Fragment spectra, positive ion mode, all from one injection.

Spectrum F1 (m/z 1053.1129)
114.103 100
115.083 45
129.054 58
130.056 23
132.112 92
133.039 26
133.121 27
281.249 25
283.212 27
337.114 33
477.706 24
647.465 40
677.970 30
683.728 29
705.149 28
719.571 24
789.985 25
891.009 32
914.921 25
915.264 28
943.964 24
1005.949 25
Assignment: By mass alone: 133.121 C7H17O2+, 132.112 C5H14N3O+. No formula scored well. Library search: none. RT 2.7 min.

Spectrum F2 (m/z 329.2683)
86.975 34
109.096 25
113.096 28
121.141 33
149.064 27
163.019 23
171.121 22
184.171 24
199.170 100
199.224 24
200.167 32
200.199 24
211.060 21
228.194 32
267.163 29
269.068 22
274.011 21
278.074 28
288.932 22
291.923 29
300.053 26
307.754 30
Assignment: Best ion formula, uncertain: C19H37O4+. Much of the strong signal is not assigned to this ion. RT 2.7 min.

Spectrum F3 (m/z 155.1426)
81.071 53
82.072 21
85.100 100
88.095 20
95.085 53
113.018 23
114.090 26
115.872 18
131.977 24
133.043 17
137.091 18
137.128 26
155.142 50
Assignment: Composition C10H19O+; not identified further. A better scan would help confirm this. Estimated probability 0.91. RT 4.6 min.
Assigned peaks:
- 81.071: C6H9+ loss of C4H10O
- 85.100: C6H13+ loss of C4H6O
- 95.085: C7H11+ loss of C3H8O
- 155.142: C10H19O+ precursor
Chance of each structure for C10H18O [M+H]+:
- 8% 6-isopropyl-1-oxaspiro[2.5]octane, CC(C)C1CCC2(CC1)CO2
- 7% Terpinen-4-ol, CC1=CCC(O)(C(C)C)CC1
- 5% Alpha-Terpineol, CC1=CCC(C(C)(C)O)CC1
- 4% isopulegol, C=C(C)C1CCC(C)CC1O
- 76% not listed

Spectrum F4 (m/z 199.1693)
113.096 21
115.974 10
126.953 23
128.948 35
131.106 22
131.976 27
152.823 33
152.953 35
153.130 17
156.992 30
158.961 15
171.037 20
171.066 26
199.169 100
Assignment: Best ion formula, uncertain: C12H23O2+. This spectrum alone may not be enough to confirm it. Much of the strong signal is not assigned to this ion. RT 2.1 min.

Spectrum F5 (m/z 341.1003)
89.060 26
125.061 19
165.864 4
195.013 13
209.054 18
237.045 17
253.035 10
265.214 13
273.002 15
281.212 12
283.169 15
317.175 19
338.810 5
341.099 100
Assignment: By mass alone: 125.061 C7H9O2+, 89.060 C4H9O2+. No formula scored well. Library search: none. RT 4.2 min.

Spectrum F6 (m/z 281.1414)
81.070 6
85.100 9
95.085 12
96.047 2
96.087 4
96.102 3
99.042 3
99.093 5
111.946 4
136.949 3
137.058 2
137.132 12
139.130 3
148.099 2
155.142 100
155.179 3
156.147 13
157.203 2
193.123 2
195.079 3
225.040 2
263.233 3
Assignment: [M+H]+ of C12H24O5S; a weak lead is 2-decanoyloxyethanesulfonic acid, CCCCCCCCCC(=O)OCCS(=O)(=O)O or something close to it. Estimated probability 0.51. RT 4.6 min.
Assigned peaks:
- 81.070: C6H9+
- 85.100: C6H13+ loss of C6H12O5S
- 95.085: C7H11+ loss of C5H14O5S
- 137.132: C10H17+ loss of C2H8O5S
- 155.142: C10H19O+ loss of C2H6O4S
Chance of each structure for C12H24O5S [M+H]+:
- 43% 2-decanoyloxyethanesulfonic acid, CCCCCCCCCC(=O)OCCS(=O)(=O)O
- 57% not listed

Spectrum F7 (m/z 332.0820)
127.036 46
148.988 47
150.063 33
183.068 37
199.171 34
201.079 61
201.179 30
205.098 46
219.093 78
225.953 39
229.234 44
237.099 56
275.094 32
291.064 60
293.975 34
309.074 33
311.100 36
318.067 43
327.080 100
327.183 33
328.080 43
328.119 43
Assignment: No formula scored well. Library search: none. RT 4.0 min.

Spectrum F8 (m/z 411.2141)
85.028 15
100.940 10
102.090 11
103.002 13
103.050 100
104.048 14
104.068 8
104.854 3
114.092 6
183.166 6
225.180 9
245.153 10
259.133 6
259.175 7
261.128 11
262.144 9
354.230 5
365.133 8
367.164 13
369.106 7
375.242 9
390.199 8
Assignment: By mass alone: 103.002 C3H3O4+. No formula scored well. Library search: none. RT 5.0 min.

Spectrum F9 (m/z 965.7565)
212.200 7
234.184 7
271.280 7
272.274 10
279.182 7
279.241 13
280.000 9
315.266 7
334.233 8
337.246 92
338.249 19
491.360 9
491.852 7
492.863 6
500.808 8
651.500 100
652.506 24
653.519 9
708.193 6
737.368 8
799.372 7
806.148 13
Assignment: Best ion formula, uncertain: C62H102NaO6+. Another ion of the same compound would help confirm this. Much of the strong signal is not assigned to this ion. RT 4.2 min.

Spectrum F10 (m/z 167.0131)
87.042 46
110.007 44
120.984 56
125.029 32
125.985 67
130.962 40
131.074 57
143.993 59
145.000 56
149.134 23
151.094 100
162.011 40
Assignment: Likely inorganic or metal-containing ion. A better scan would help confirm this. Estimated probability 0.69. RT 2.6 min.

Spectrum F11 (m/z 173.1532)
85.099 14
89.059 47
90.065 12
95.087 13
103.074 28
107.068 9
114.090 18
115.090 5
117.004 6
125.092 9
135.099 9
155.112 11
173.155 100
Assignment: Likely formula C10H20O2 ([M+H]+, ion C10H21O2+). RT 4.6 min.

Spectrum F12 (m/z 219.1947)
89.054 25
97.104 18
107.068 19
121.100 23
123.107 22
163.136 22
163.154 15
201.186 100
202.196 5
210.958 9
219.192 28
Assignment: Best ion formula, uncertain: C12H27O3+. Much of the strong signal is not assigned to this ion. RT 5.1 min.

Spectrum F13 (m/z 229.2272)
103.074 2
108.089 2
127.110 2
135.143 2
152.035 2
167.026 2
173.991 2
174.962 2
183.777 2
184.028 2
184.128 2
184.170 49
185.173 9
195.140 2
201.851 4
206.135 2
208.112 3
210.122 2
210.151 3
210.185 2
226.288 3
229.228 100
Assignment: Best ion formula, uncertain: C13H29N2O+. This spectrum alone may not be enough to confirm it. Estimated probability 0.72. RT 3.8 min.
Assigned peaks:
- 184.170: C11H22NO+ loss of C2H7N
- 229.228: C13H29N2O+ precursor
Chance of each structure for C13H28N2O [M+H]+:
- 48% N-[3-(dimethylamino)propyl]octanamide, CCCCCCCC(=O)NCCCN(C)C
- 52% not listed

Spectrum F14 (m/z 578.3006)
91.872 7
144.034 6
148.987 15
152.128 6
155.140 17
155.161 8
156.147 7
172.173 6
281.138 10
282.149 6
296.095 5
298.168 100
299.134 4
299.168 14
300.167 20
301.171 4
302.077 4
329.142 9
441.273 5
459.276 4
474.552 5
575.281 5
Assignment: Likely formula C12H24O5S ([2M+NH4]+, ion C24H52NO10S2+). Another ion of the same compound would help confirm this. Estimated probability 0.79. RT 4.6 min.
Assigned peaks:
- 282.149: C18H20NO2+
- 298.168: C12H28NO5S+
- 300.167: C11H26NO8+

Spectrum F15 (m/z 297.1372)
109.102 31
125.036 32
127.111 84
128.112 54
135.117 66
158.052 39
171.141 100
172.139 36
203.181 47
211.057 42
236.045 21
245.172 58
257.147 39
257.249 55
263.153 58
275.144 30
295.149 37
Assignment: By mass alone: 135.117 C10H15+, 109.102 C8H13+. No formula scored well. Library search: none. RT 4.2 min.

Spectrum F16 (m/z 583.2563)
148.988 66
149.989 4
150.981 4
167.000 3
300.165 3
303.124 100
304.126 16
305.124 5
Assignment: Likely formula C12H24O5S ([2M+Na]+, ion C24H48NaO10S2+). Another ion of the same compound would help confirm this. Estimated probability 0.87. RT 4.6 min.
Assigned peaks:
- 148.988: C2H6NaO4S+

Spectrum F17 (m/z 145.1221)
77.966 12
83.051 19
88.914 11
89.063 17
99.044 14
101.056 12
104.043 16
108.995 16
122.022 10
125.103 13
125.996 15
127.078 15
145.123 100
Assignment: Best ion formula, uncertain: C8H17O2+. RT 3.9 min.

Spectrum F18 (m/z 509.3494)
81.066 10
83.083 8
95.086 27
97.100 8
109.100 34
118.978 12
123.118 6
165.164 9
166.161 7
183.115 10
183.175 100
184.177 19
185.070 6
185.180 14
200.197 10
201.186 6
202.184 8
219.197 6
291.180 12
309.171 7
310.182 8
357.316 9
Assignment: By mass alone: 165.164 C12H21+, 97.100 C7H13+, 95.086 C7H11+. No formula scored well. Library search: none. RT 5.0 min.

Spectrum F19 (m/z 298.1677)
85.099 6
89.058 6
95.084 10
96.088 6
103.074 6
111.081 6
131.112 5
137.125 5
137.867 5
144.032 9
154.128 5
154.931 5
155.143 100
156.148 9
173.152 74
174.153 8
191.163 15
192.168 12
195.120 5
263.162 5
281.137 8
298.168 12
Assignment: Best ion formula, uncertain: C12H28NO5S+. Another ion of the same compound would help confirm this. Estimated probability 0.84. RT 4.6 min.
Assigned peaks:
- 95.084: C7H11+
- 103.074: C5H11O2+ loss of C7H17NO3S
- 111.081: C7H11O+ loss of C5H17NO4S
- 155.143: C10H19O+ loss of C2H9NO4S
- 191.163: C10H23O3+ loss of C2H5NO2S
- 298.168: C12H28NO5S+ precursor

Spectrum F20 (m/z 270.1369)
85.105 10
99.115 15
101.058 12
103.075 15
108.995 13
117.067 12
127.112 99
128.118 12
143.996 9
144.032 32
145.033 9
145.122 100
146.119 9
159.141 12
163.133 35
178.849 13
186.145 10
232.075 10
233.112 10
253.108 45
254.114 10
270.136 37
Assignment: By mass alone: 163.133 C8H19O3+, 146.119 C7H16NO2+. No formula scored well. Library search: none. RT 3.8 min.

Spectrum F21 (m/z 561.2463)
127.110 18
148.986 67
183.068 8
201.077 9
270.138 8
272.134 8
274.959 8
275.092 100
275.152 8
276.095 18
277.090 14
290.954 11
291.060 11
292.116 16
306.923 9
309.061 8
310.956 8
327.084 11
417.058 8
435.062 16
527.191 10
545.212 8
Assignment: Best ion formula, uncertain: C31H38NaO8+. Estimated probability 0.54. RT 3.9 min.
Assigned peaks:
- 275.092: C15H15O5+
- 291.060: C16H12NaO4+
- 309.061: C14H13O8+
- 545.212: C30H34NaO8+ loss of CH4

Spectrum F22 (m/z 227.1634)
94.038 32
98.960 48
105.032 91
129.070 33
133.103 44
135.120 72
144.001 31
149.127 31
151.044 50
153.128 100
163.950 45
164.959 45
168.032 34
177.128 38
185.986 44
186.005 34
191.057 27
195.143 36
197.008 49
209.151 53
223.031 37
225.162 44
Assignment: Best ion formula, uncertain: C13H23O3+. Much of the strong signal is not assigned to this ion. RT 2.6 min.

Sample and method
Study organism: Homo sapiens
Mass spectrometer: maXis
Method: UPLC-Q-TOF maXis positive mode
Material: personal beauty product
Project: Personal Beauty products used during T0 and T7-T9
